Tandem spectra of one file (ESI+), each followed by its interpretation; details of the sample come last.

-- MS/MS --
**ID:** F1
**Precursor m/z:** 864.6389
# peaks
  256.2640	107 <C16H34NO+>
  257.2682	16
  264.2707	24
  266.2845	57 <C18H36N+>
  267.2917	21
  274.2757	18
  284.2951	222 <C18H38NO+>
  285.2995	37
  302.3052	87 <C18H40NO2+>
  303.3069	22
  504.5146	52 <C34H66NO+>
  505.5166	19
  522.4306	10
  522.5245	1000 <C34H68NO2+>
  523.5285	410
  524.5305	82
  540.5348	774 <C34H70NO3+>
  541.5384	331
  542.5414	50
ID: Tentatively the lipid Hex2Cer 34:0;O2 (C46H89NO13, [M+H]+). Estimated probability 0.63. tR 8.5 min.

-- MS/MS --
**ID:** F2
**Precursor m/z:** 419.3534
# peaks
  80.9475	29
  123.1181	33
  125.0610	30
  137.0603	76 <C8H9O2+>
  146.9832	67
  150.0662	37
  151.0747	133
  152.0791	55
  153.0556	1000 <C8H9O3+>
  154.0565	96
  155.0097	29
  165.0535	40
  167.0708	39
  177.0888	29
  179.0692	40
  193.0856	51
  293.1640	31
  321.1439	89
  419.3544	48 <precursor>
ID: Likely formula C27H46O3 ([M+H]+, ion C27H47O3+). A better scan would help confirm this. Estimated probability 0.83. tR 8.7 min.
Ranked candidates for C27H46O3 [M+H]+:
  0.07 CCCCCCCCCCCCCCCCCCCCC1=CC(=O)C=C(OC)C1=O (in silico)
  0.03 COc1c(O)cc(O)cc1CCC(C)CCCC(C)CCCC(C)CCC=C(C)C
  0.90 not listed

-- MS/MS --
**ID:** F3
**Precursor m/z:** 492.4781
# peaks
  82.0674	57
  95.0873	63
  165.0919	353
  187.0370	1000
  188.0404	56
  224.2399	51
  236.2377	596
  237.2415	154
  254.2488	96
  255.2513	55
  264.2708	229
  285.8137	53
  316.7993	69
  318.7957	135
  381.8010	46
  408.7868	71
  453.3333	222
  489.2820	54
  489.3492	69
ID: Ion formula probably C32H62NO2+. Some main peaks are unassigned, so the spectrum may be mixed. tR 9.1 min.

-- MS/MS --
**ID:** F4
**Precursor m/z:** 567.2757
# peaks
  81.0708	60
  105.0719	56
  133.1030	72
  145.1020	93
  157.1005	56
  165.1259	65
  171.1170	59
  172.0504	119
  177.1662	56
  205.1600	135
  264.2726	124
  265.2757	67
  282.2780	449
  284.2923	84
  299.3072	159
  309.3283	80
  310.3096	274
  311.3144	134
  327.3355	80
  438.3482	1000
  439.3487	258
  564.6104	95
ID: Ion formula probably C27H44NaO11+. This spectrum alone may not be enough to confirm it. Some main peaks are unassigned, so the spectrum may be mixed. tR 9.1 min.

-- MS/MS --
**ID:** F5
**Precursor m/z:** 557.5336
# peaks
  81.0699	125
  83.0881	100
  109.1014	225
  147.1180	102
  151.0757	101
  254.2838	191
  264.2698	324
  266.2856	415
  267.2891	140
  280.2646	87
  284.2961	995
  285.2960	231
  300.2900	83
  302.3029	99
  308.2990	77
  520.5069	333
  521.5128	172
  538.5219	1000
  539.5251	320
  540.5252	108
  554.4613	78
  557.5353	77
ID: Neutral losses: 2 H2O to 521.5128. Small ions: 147.1180 C11H15+, 109.1014 C8H13+, 81.0699 C6H9+. tR 9.2 min.

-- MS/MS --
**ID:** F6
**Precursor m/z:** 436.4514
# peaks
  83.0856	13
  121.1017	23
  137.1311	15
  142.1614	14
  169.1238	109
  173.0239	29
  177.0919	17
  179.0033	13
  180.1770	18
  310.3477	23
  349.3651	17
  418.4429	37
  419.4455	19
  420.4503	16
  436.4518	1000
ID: Neutral losses: H2O to 418.4429. Small ions: 169.1238 C10H17O2+, 121.1017 C9H13+, 83.0856 C6H11+. tR 9.3 min.

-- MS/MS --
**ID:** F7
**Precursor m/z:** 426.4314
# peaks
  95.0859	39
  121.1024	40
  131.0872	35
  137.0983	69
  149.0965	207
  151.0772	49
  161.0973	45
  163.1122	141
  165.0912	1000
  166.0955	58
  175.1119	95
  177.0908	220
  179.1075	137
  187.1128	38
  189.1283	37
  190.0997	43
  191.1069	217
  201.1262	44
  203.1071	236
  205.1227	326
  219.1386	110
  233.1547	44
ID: Formula candidates: C27H56NO2+, score 0.81. Top candidate: [M+H]+ of C27H55NO2. tR 9.3 min.

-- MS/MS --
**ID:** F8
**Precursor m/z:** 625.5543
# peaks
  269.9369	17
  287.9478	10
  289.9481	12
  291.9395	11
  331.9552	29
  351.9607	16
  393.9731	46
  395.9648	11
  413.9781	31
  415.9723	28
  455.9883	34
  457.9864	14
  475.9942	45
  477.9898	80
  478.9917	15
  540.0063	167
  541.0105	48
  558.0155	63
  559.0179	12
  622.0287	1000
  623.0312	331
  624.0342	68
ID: The ion is C37H73N2O5+. Some main peaks are unassigned, so the spectrum may be mixed. tR 9.3 min.

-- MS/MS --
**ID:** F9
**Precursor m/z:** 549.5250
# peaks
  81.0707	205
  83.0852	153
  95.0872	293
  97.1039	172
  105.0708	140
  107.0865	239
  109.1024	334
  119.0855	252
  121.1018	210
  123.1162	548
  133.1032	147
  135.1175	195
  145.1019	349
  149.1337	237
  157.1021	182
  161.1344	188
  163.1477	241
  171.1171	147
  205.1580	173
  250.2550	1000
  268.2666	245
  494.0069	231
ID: Small ions: 171.1171 C13H15+, 157.1021 C12H13+, 149.1337 C11H17+, 145.1019 C11H13+, 135.1175 C10H15+, 121.1018 C9H13+, 119.0855 C9H11+, 109.1024 C8H13+, 107.0865 C8H11+, 105.0708 C8H9+, 83.0852 C6H11+, 81.0707 C6H9+. tR 9.4 min.

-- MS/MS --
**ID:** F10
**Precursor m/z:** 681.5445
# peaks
  107.0859	59 <C8H11+>
  133.1022	61 <C10H13+>
  145.1004	65
  147.1177	103 <C11H15+>
  161.1335	61 <C12H17+>
  163.1503	61
  195.1411	87
  209.1536	60 <C13H21O2+>
  215.1813	120 <C16H23+>
  221.1552	64 <C14H21O2+>
  247.1707	116 <C16H23O2+>
  261.1882	90
  275.2005	59 <C18H27O2+>
  307.2647	230 <C20H35O2+>
  308.2656	57
  309.2608	117
  337.2529	66 <C24H33O+>
  339.2701	63 <C24H35O+>
  355.2628	194 <C24H35O2+>
  356.2662	59
  357.2791	1000 <C24H37O2+>
  358.2833	317
ID: Likely formula C44H72O5 ([M+H]+, ion C44H73O5+). Estimated probability 0.82. tR 9.6 min.
Ranked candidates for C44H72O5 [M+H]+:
  0.50 CCC=CCC=CCC=CCCCCCCCCCC(=O)OC1CCC2(C)C(CCC3C2CC(O)C2(C)C(C(C)CCC(=O)O)CCC32)C1
  0.50 not listed

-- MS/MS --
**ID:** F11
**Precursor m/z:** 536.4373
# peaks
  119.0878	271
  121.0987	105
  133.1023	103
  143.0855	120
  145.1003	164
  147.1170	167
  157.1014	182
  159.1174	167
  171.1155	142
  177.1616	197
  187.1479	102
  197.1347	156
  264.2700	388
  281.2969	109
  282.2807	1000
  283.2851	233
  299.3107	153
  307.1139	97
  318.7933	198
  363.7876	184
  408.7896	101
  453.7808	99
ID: Small ions: 159.1174 C12H15+, 157.1014 C12H13+, 147.1170 C11H15+, 143.0855 C11H11+, 133.1023 C10H13+. tR 9.8 min.

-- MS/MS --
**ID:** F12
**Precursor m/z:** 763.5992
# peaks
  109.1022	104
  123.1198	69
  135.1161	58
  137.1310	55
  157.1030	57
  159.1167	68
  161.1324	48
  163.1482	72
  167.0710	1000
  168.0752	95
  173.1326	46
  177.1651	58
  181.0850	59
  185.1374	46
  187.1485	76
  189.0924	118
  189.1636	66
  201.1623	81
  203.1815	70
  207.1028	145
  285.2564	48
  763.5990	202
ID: Small ions: 163.1482 C12H19+, 159.1167 C12H15+, 109.1022 C8H13+. tR 9.9 min.

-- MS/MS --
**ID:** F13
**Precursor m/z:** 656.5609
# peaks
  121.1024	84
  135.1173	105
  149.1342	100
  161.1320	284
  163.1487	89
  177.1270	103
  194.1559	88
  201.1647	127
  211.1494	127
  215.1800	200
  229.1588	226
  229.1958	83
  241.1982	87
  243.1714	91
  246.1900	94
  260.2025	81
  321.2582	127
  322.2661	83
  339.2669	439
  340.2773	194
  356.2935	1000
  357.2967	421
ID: Small ions: 163.1487 C12H19+, 135.1173 C10H15+, 121.1024 C9H13+. tR 9.9 min.

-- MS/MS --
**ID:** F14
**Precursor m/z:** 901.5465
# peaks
  499.2160	15
  517.2338	18
  529.2250	16
  545.2217	208 <C33H29N4O4+>
  546.2198	65
  547.2321	24
  562.2222	19
  563.2136	20
  573.2120	111
  574.2161	23
  595.2609	20
  605.2399	1000 <C35H33N4O6+>
  606.2435	381
  607.2505	85
  622.2440	40
  623.2484	295
  624.2525	116
  625.2457	25
  873.5449	21
  883.5390	49 <C55H71N4O6+>
  884.5476	25
  901.5433	24 <precursor>
ID: [M+H]+ of C55H72N4O7; a weak lead is C=Cc1c(C)c2cc3nc(c4c5[nH]c(cc6nc(cc1[nH]2)C(C=O)=C6CC)c(C)c5C(=O)C4(O)C(=O)OC)C(CCC(=O)OCC=C(C)CCCC(C)CCCC(C)CCCC(C)C)C3C or something close to it. Class: Tetrapyrroles and derivatives. Estimated probability 0.52. tR 9.9 min.
Ranked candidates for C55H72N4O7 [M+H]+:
  0.52 C=Cc1c(C)c2cc3nc(c4c5[nH]c(cc6nc(cc1[nH]2)C(C=O)=C6CC)c(C)c5C(=O)C4(O)C(=O)OC)C(CCC(=O)OCC=C(C)CCCC(C)CCCC(C)CCCC(C)C)C3C
  0.48 not listed
